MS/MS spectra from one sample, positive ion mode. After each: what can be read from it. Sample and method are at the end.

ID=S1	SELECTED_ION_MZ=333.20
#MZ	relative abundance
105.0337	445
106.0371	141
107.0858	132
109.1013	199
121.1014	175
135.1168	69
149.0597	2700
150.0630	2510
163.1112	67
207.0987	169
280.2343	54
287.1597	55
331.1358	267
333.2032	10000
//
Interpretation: By mass alone: 109.1013 C8H13+. No confident formula. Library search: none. Eluted at 312 s.

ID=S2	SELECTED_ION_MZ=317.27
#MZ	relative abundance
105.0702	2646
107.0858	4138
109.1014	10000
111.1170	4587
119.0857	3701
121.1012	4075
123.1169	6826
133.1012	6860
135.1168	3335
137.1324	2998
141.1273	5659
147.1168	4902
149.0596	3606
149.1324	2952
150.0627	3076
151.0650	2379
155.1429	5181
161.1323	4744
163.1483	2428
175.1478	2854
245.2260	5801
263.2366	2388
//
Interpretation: By mass alone: 155.1429 C10H19O+, 141.1273 C9H17O+, 111.1170 C8H15+, 109.1014 C8H13+, 107.0858 C8H11+, 105.0702 C8H9+. No confident formula. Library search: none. Eluted at 303 s.

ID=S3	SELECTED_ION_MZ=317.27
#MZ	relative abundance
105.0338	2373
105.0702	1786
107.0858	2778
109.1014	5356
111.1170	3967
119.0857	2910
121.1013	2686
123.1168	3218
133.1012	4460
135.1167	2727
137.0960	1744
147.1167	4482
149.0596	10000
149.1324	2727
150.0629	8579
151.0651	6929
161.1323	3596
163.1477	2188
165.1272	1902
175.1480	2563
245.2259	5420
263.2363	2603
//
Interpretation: By mass alone: 111.1170 C8H15+, 109.1014 C8H13+, 107.0858 C8H11+, 105.0702 C8H9+. No confident formula. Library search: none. Eluted at 297 s.

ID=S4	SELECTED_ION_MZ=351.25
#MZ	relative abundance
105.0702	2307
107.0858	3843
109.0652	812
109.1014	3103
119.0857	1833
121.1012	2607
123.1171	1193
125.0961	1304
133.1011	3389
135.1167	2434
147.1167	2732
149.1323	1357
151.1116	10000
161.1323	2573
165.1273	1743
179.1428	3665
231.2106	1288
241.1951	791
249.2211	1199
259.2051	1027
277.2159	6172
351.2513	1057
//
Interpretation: By mass alone: 151.1116 C10H15O+, 149.1323 C11H17+, 147.1167 C11H15+, 135.1167 C10H15+, 133.1011 C10H13+, 125.0961 C8H13O+, 123.1171 C9H15+, 119.0857 C9H11+, 109.1014 C8H13+, 109.0652 C7H9O+, 107.0858 C8H11+, 105.0702 C8H9+. No confident formula. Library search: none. Eluted at 310 s.

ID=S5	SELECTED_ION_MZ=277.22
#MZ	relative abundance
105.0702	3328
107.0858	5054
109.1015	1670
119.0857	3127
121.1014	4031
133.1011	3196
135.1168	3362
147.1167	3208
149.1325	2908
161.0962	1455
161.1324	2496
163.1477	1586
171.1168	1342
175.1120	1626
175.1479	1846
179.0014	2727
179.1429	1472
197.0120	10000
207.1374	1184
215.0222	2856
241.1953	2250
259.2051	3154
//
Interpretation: No confident formula. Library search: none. Eluted at 318 s.

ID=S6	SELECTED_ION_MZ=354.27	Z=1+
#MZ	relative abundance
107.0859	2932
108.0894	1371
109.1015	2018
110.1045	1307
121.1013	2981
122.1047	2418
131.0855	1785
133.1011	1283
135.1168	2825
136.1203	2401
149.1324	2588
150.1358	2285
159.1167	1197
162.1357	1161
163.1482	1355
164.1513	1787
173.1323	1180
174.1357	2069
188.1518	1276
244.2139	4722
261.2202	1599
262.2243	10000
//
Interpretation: Ion formula C21H37O4+; adduct and structure open. What was isolated is the M+1 isotope of that ion. Eluted at 309 s.

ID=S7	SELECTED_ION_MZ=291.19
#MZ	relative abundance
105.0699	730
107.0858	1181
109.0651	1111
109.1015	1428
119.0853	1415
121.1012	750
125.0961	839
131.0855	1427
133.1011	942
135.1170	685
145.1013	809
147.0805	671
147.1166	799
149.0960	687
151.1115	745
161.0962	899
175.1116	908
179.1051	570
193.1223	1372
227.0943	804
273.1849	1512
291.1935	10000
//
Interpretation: By mass alone: 147.1166 C11H15+, 145.1013 C11H13+, 135.1170 C10H15+, 133.1011 C10H13+, 131.0855 C10H11+, 125.0961 C8H13O+, 119.0853 C9H11+, 109.1015 C8H13+, 107.0858 C8H11+, 105.0699 C8H9+. No confident formula. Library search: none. Eluted at 308 s.

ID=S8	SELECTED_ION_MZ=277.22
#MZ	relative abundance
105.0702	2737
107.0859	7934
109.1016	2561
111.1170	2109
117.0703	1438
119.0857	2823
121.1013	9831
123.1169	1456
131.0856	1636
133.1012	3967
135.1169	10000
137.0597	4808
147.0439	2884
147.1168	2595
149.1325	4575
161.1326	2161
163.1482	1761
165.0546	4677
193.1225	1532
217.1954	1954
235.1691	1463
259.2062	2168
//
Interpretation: No confident formula. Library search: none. Eluted at 300 s.

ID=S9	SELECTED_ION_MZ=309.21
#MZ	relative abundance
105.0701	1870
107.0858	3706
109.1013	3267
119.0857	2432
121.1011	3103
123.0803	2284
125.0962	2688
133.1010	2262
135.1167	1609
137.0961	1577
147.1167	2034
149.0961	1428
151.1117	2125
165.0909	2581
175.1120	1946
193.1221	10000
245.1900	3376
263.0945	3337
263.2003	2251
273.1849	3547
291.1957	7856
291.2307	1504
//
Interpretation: By mass alone: 147.1167 C11H15+, 135.1167 C10H15+, 133.1010 C10H13+, 119.0857 C9H11+, 109.1013 C8H13+, 107.0858 C8H11+, 105.0701 C8H9+. No confident formula. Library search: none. Eluted at 297 s.

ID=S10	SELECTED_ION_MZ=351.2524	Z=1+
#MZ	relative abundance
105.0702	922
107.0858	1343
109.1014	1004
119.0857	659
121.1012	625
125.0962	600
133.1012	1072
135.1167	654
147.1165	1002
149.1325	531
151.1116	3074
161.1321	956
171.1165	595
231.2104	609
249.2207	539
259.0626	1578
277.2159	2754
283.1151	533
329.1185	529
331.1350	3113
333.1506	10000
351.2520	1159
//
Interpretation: By mass alone: 161.1321 C12H17+, 151.1116 C10H15O+, 149.1325 C11H17+, 147.1165 C11H15+, 135.1167 C10H15+, 133.1012 C10H13+, 125.0962 C8H13O+, 119.0857 C9H11+, 109.1014 C8H13+, 107.0858 C8H11+, 105.0702 C8H9+. No confident formula. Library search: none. Eluted at 316 s.

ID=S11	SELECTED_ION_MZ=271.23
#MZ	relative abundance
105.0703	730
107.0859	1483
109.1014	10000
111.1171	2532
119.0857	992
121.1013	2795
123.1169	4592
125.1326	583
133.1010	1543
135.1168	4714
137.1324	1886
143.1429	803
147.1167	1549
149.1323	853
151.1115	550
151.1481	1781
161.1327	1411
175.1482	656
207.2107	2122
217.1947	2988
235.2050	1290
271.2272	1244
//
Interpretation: No confident formula. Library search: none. Eluted at 316 s.

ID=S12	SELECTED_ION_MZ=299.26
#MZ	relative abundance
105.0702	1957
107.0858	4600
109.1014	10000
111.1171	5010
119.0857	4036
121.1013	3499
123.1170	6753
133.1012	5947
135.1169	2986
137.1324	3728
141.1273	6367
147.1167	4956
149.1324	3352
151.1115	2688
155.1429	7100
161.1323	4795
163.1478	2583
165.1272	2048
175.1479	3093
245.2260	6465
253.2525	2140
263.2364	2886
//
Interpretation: By mass alone: 123.1170 C9H15+, 111.1171 C8H15+, 109.1014 C8H13+. No confident formula. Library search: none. Eluted at 296 s.

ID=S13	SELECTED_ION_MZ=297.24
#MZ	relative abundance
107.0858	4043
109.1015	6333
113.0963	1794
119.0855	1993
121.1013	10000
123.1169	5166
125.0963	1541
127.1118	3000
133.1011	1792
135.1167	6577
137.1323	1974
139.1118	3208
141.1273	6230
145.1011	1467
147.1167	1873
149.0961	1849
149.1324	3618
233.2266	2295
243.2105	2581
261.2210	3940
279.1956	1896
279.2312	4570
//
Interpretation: No confident formula. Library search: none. Eluted at 300 s.

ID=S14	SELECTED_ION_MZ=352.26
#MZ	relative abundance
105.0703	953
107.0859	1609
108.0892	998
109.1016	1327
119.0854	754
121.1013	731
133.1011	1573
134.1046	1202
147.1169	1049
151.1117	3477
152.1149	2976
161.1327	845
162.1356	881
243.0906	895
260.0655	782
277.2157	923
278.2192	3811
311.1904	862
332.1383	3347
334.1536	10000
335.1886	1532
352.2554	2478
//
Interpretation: By mass alone: 161.1327 C12H17+, 151.1117 C10H15O+, 147.1169 C11H15+, 133.1011 C10H13+, 119.0854 C9H11+, 109.1016 C8H13+, 107.0859 C8H11+, 105.0703 C8H9+. No confident formula. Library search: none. Eluted at 314 s.

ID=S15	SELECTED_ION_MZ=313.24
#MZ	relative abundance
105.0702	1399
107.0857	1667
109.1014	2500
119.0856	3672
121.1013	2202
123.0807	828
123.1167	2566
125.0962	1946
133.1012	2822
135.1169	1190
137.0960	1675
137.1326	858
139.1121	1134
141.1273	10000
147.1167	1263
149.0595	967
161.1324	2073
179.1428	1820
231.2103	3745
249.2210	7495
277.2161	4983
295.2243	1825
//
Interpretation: By mass alone: 137.1326 C10H17+, 135.1169 C10H15+, 123.1167 C9H15+, 109.1014 C8H13+, 107.0857 C8H11+, 105.0702 C8H9+. No confident formula. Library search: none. Eluted at 295 s.

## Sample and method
Listed for the study as a whole: Homo sapiens, Felis catus
Acquired on: qExactive
Study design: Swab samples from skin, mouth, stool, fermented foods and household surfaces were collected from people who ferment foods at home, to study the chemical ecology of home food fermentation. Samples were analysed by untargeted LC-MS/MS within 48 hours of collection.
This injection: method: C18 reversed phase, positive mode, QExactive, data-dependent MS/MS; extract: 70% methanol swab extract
Data set: Fermentation Festival Samples GNPS
Accession: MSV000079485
